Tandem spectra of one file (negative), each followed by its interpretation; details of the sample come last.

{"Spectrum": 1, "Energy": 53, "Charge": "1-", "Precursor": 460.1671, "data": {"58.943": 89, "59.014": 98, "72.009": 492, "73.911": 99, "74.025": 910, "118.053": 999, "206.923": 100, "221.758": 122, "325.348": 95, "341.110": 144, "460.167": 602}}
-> Low-mass fragments fit 74.025 C2H4NO2-, 72.009 C2H2NO2-, 59.014 C2H3O2-. Often a marker: 74.025 (glycinate); isomers are possible. RT = 11.1 min

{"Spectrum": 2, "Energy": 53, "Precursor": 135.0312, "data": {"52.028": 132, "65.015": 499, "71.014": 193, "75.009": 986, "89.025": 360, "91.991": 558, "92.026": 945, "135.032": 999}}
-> The ion is C5H3N4O-. The spectrum may be mixed. RT = 11.1 min

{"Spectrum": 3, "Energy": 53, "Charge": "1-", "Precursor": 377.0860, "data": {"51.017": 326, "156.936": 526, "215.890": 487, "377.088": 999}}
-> Best ion formula, uncertain: C12H22ClO11-. A better scan would help confirm this. Some main peaks are unassigned, so the spectrum may be mixed. RT = 11.1 min

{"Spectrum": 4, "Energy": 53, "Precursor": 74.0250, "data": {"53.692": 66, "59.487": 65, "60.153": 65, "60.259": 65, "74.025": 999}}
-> The ion is C2H4NO2-. May be an in-source fragment. RT = 11.1 min

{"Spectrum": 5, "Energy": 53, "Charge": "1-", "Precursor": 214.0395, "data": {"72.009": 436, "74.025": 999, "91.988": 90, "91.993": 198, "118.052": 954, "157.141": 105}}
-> Low-mass fragments fit 74.025 C2H4NO2-, 72.009 C2H2NO2-. Often a marker: 74.025 (glycinate); isomers are possible. RT = 11.1 min

{"Spectrum": 6, "Energy": 53, "Charge": "1-", "Precursor": 331.1621, "data": {"73.041": [315, "C2H5N2O-"], "74.025": [677, "C2H4NO2-"], "91.991": 596, "101.073": [579, "C4H9N2O-"], "113.073": 716, "115.089": 443, "199.813": 311, "288.101": 316, "331.164": [999, "C13H23N4O6- precursor"]}}
-> Likely formula C13H24N4O6 ([M-H]-, ion C13H23N4O6-). Class: Polypeptides. (p = 0.94). RT = 11.2 min

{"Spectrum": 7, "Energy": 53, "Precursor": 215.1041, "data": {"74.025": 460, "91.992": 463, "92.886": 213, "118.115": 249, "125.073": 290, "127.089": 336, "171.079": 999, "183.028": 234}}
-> The ion is C9H15N2O4-. A better scan would help confirm this. RT = 11.2 min

{"Spectrum": 8, "Energy": 53, "Precursor": 228.9944, "data": {"68.996": [999, "CF3- (loss of C3H3F3O4)"], "112.987": 257, "182.990": [60, "C3HF6O2- (loss of CH2O2)"]}}
-> Best ion formula, uncertain: C4H3F6O4-. (p = 0.84). RT = 11.2 min

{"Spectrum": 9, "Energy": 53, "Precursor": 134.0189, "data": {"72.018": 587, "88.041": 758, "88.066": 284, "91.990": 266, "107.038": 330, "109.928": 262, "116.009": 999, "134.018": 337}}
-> Best ion formula, uncertain: C5HN4O-. What was isolated is the M+1 isotope of that ion. RT = 11.2 min

{"Spectrum": 10, "Energy": 53, "Charge": "1-", "Precursor": 261.1314, "data": {"58.256": 21, "65.460": 24, "66.241": 24, "88.041": [999, "C3H6NO2- (loss of C5H11N5O2)"], "91.990": 27, "130.064": 51}}
-> Best ion formula, uncertain: C8H17N6O4-. Class: Carboxylic acids and derivatives. (p = 0.81). RT = 11.2 min

{"Spectrum": 11, "Energy": 53, "Charge": "1-", "Precursor": 176.0685, "data": {"88.041": [999, "C3H6NO2- (loss of C2H4N2O2)"], "91.990": 36, "130.064": 35}}
-> Best ion formula, uncertain: C5H10N3O4-. (p = 0.81). RT = 11.3 min

{"Spectrum": 12, "Energy": 53, "Charge": "1-", "Precursor": 245.0431, "data": {"78.960": [999, "O3P- (loss of C6H14O5)"], "96.971": 38, "152.997": [78, "C3H6O5P- (loss of C3H8O3)"], "171.007": [58, "C3H8O6P- (loss of C3H6O2)"], "245.044": [59, "C6H14O8P- precursor"]}}
-> Tentatively glycero-3-phospho-(1'-glycerol), O=P(O)(OCC(O)CO)OCC(O)CO (C6H15O8P, [M-H]-). (p = 0.57). RT = 11.3 min.
Structure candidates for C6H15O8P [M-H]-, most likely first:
57% glycero-3-phospho-(1'-glycerol), O=P(O)(OCC(O)CO)OCC(O)CO
8% bis(1,3-dihydroxypropan-2-yl) hydrogen phosphate, O=P(O)(OC(CO)CO)OC(CO)CO
35% other

{"Spectrum": 13, "Energy": 53, "Charge": "1-", "Precursor": 198.0503, "data": {"53.931": 66, "57.996": 73, "69.101": 74, "88.041": [999, "C3H6NO2- (loss of C2H3N2NaO2)"], "134.827": 85}}
-> Best ion formula, uncertain: C5H9N3NaO4-. Another ion of the same compound would help confirm this. (p = 0.75). RT = 11.3 min

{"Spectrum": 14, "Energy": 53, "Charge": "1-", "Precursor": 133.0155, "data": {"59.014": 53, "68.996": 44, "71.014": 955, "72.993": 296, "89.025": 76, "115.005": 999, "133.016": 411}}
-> Best ion formula, uncertain: C5HN4O-. A better scan would help confirm this. RT = 11.3 min

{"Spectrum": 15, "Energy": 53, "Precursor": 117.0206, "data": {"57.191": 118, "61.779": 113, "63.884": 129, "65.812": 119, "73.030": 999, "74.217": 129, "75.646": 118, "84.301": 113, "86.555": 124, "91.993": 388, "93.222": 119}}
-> The ion is C5HN4-. Another ion of the same compound would help confirm this. Some main peaks are unassigned, so the spectrum may be mixed. RT = 11.3 min

{"Spectrum": 16, "Energy": 53, "Charge": "1-", "Precursor": 307.1369, "data": {"70.002": 29, "76.944": 33, "88.041": [999, "C3H6NO2-"], "119.990": 35, "130.064": 84, "131.959": 33, "143.022": 32, "149.125": 37, "181.231": 35}}
-> Best ion formula, uncertain: C9H19N6O6-. Another ion of the same compound would help confirm this. (p = 0.78). RT = 11.3 min

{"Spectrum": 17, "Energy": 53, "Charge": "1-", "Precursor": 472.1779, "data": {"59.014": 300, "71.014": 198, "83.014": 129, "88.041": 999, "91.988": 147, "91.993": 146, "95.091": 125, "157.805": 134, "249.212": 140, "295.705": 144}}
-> Low-mass fragments fit 83.014 C4H3O2-, 71.014 C3H3O2-, 59.014 C2H3O2-. RT = 11.3 min

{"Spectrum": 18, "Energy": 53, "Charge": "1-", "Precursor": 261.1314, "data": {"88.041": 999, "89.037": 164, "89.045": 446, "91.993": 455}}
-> Best ion formula, uncertain: C8H17N6O4-. A better scan would help confirm this. Some main peaks are unassigned, so the spectrum may be mixed. RT = 11.3 min

{"Spectrum": 19, "Energy": 53, "Precursor": 283.1134, "data": {"52.917": 166, "88.041": [999, "C3H6NO2- (loss of C5H10N5NaO2)"], "189.068": 199, "204.085": 214}}
-> Best ion formula, uncertain: C8H16N6NaO4-. Another ion of the same compound would help confirm this. (p = 0.80). RT = 11.4 min

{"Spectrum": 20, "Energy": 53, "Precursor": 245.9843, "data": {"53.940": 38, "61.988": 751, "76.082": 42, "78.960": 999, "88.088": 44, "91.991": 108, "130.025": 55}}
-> Ranked ion formulas (unconfirmed): C4H9NO7PS-, score 0.84. The spectrum may be mixed. RT = 11.4 min

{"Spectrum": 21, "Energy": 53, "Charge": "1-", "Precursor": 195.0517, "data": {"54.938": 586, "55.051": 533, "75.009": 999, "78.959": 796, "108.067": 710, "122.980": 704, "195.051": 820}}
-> Best ion formula, uncertain: C6H11O7-. A better scan would help confirm this. Some main peaks are unassigned, so the spectrum may be mixed. RT = 11.4 min

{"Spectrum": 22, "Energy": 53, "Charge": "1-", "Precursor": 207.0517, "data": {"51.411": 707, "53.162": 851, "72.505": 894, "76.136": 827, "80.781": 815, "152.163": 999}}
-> The ion is C7H11O7-. A better scan would help confirm this. Some main peaks are unassigned, so the spectrum may be mixed. RT = 11.4 min

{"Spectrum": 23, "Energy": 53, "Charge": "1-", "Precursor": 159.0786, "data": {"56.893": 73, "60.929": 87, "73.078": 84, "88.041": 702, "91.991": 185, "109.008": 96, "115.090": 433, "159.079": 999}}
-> Neutral losses: CO2 to 115.090, C3H2O3 to 73.078. RT = 11.4 min

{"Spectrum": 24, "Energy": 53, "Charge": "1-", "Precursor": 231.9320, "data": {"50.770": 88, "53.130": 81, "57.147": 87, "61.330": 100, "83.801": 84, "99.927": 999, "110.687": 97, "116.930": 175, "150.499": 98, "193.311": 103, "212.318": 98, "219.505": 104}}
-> Reads as inorganic or metal-containing ion. A better scan would help confirm this. (p = 0.78). RT = 11.5 min

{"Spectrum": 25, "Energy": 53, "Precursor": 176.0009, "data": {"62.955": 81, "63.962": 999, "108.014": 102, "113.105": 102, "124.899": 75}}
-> Reads as inorganic or metal-containing ion. (p = 0.65). RT = 11.5 min

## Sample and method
Instrument: Thermo Q Exactive Orbitrap
Run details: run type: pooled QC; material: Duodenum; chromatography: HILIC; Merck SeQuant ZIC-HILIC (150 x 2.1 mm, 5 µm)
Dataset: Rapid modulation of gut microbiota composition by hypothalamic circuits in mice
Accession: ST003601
